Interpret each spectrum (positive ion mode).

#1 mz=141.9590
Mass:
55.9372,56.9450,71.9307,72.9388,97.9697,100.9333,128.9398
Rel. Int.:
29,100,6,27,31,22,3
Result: Likely inorganic or metal-containing ion. Estimated probability 0.80. Observed at 14.2 min.

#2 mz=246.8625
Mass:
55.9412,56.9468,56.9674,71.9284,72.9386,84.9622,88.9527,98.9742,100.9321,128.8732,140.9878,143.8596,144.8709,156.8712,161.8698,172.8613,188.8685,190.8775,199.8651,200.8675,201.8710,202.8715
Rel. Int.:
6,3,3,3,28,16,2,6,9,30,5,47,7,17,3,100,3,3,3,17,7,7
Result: Likely inorganic or metal-containing ion. Estimated probability 0.80. Observed at 14.2 min.

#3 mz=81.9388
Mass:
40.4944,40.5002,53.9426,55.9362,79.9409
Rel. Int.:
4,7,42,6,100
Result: Likely inorganic or metal-containing ion. This scan alone may not settle the call. Estimated probability 0.78. Observed at 14.3 min.

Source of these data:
Source given for the study: unidentified soil organisms
Mass spectrometer: TripleTOF 5600
Study design: Untargeted metabolomics of soil samples was used to study how soil metabolites change under different nitrogen deposition conditions.
Method: positive mode, TripleTOF 5600
Material: soil
Dataset: Nitrogen deposition soil samples
Tags: untargeted soil metabolomics
